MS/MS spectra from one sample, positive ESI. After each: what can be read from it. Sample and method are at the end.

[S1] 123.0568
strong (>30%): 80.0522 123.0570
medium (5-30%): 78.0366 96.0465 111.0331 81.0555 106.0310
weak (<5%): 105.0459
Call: Tentative composition C6H7N2O+. This scan alone may not settle the call. Some main peaks are unassigned, so the spectrum may be mixed. RT = 19 s

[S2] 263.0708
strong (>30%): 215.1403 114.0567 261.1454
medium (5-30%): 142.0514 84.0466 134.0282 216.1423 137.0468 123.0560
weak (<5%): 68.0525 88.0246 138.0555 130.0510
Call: C9H15N2O5S+; most likely C9H14N2O5S as [M+H]+. No structure assigned. Some main peaks are unassigned, so the spectrum may be mixed. RT = 20 s

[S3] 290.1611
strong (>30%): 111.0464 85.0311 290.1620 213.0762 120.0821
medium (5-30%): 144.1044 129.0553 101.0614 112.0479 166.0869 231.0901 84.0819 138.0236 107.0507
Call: Probably CAR 6:1;O2, C13H23NO6, as [M+H]+. (p = 0.82). RT = 34 s.
Peak formulas, by exact mass: m/z 290.1620 precursor | m/z 231.0901 C10H15O6+ | m/z 213.0762 C10H13O5+ | m/z 144.1044 C7H14NO2+ | m/z 129.0553 C6H9O3+ | m/z 120.0821 C8H10N+ | m/z 111.0464 C6H7O2+ | m/z 107.0507 C7H7O+ | m/z 101.0614 C5H9O2+ | m/z 84.0819 C5H10N+

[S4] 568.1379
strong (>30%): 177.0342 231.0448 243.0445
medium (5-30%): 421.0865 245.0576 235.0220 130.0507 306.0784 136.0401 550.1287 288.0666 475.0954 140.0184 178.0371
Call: Neutral losses: H2O to 550.1287. Formula candidates: C28H27NO10P+ (100% of fragment height); C30H22N3O9+ (100% of fragment height). Top candidate: [M+H]+ of C28H26NO10P. If C28H27NO10P+: peaks explained: 550.1287 C28H25NO9P+, 475.0954 C26H20O7P+, 421.0865 C23H18O6P+, 245.0576 C10H14O5P+, 235.0220 C4H12O9P+, 140.0184 C2H6NO6+, 136.0401 C7H6NO2+, 130.0507 C5H8NO3+. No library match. RT = 36 s

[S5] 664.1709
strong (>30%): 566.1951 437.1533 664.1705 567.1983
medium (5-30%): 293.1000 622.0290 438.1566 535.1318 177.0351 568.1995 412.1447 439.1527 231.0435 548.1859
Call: Neutral losses: H3PO4 to 566.1951, C5H7NO3 to 535.1318. No confident formula. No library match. RT = 37 s

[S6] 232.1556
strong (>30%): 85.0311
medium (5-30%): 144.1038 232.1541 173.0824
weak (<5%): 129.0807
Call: Composition C11H22NO4+; not identified further. Some main peaks are unassigned, so the spectrum may be mixed. RT = 40 s

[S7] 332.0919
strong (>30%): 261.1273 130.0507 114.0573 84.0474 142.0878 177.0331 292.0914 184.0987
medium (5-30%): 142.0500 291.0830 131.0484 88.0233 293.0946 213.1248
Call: Tentative composition C12H18N3O6S+. This scan alone may not settle the call. (p = 0.72). RT = 44 s.
Peak formulas, by exact mass: m/z 213.1248 C10H17N2O3+ | m/z 184.0987 C9H14NO3+ | m/z 177.0331 C5H9N2O3S+ | m/z 142.0878 C7H12NO2+ | m/z 142.0500 C6H8NO3+ | m/z 130.0507 C5H8NO3+ | m/z 114.0573 C5H8NO2+ | m/z 88.0233 C3H6NS+

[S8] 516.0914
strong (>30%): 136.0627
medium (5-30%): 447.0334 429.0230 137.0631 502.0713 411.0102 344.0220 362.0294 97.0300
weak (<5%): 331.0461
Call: C14H24N5O12P2+; most likely C14H23N5O12P2 as [M+H]+. No structure assigned. (p = 0.75). RT = 46 s.
Peak formulas, by exact mass: m/z 502.0713 C13H22N5O12P2+ | m/z 447.0334 C10H17N4O12P2+ | m/z 429.0230 C10H15N4O11P2+ | m/z 411.0102 C10H13N4O10P2+ | m/z 97.0300 C5H5O2+
Ranked candidates for C14H23N5O12P2 [M+H]+: 0.50 CC(O)C(O)COP(=O)(O)OP(=O)(O)OCC1OC(n2cnc3c(N)ncnc32)C(O)C1O | 0.50 none of these

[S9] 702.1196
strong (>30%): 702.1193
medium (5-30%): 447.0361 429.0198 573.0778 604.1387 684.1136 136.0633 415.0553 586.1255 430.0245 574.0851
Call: Neutral losses: H2O to 684.1136, H3PO4 to 604.1387, C5H7NO3 to 573.0778. No confident formula. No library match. RT = 47 s

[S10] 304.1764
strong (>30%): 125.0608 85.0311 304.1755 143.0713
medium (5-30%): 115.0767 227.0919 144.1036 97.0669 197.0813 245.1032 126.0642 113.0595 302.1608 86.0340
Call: Probably CAR 7:1;O2, C14H25NO6, as [M+H]+. (p = 0.83). RT = 59 s.
Peak formulas, by exact mass: m/z 304.1755 precursor | m/z 245.1032 C11H17O6+ | m/z 227.0919 C11H15O5+ | m/z 144.1036 C7H14NO2+ | m/z 143.0713 C7H11O3+ | m/z 125.0608 C7H9O2+ | m/z 115.0767 C6H11O2+ | m/z 113.0595 C6H9O2+ | m/z 97.0669 C6H9O+

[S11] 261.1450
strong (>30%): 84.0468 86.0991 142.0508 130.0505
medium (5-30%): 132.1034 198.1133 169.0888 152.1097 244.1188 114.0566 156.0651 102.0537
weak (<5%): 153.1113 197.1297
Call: Composition C11H21N2O5+; not identified further. Likely class: Carboxylic acids and derivatives. (p = 1.00). RT = 67 s.
Peak formulas, by exact mass: m/z 244.1188 C11H18NO5+ | m/z 198.1133 C10H16NO3+ | m/z 197.1297 C10H17N2O2+ | m/z 169.0888 C9H13O3+ | m/z 156.0651 C7H10NO3+ | m/z 152.1097 C9H14NO+ | m/z 142.0508 C6H8NO3+ | m/z 132.1034 C6H14NO2+ | m/z 130.0505 C5H8NO3+ | m/z 114.0566 C5H8NO2+ | m/z 102.0537 C4H8NO2+

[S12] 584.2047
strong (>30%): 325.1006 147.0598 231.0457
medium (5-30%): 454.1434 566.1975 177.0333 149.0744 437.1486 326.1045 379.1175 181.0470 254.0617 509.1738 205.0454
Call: Tentative composition C21H38N5O10S2+. (p = 0.52). RT = 108 s.
Peak formulas, by exact mass: m/z 566.1975 C21H36N5O9S2+ | m/z 509.1738 C19H33N4O8S2+ | m/z 149.0744 C5H13N2OS+ | m/z 147.0598 C5H11N2OS+

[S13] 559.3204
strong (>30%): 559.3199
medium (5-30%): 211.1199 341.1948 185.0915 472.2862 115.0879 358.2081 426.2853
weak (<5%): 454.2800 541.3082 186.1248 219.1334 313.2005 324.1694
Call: C23H43N8O8+; most likely C23H42N8O8 as [M+H]+. No structure assigned. (p = 0.73). RT = 138 s.
Peak formulas, by exact mass: m/z 559.3199 precursor | m/z 541.3082 C23H41N8O7+ | m/z 472.2862 C20H38N7O6+ | m/z 454.2800 C20H36N7O5+ | m/z 186.1248 C8H16N3O2+ | m/z 115.0879 C5H11N2O+

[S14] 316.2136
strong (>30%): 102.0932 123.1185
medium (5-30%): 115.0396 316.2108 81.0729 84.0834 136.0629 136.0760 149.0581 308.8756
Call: C16H30NO5+; most likely C16H29NO5 as [M+H]+. No structure assigned. (p = 0.89). RT = 144 s.
Peak formulas, by exact mass: m/z 316.2108 precursor | m/z 136.0760 C8H10NO+ | m/z 136.0629 C4H10NO4+ | m/z 123.1185 C9H15+ | m/z 115.0396 C5H7O3+ | m/z 102.0932 C5H12NO+
Ranked candidates for C16H29NO5 [M+H]+: 0.11 COC(=O)CCC(=O)OCCN1C(C)(C)CC(O)CC1(C)C | 0.03 CC1(C)CC(OC(=O)CCCC(=O)O)CC(C)(C)N1CCO (in silico) | 0.03 COC(=O)CCC(=O)OC1CC(C)(C)N(CCO)C(C)(C)C1 (in silico) | 0.83 none of these

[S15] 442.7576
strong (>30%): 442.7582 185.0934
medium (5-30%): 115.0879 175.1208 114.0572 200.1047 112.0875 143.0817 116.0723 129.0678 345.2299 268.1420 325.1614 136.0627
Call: Low-mass fragments fit 116.0723 C5H10NO2+, 115.0879 C5H11N2O+, 114.0572 C5H8NO2+. No confident formula. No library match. RT = 148 s

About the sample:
Organism: Mus musculus
MS platform: impact
Preparation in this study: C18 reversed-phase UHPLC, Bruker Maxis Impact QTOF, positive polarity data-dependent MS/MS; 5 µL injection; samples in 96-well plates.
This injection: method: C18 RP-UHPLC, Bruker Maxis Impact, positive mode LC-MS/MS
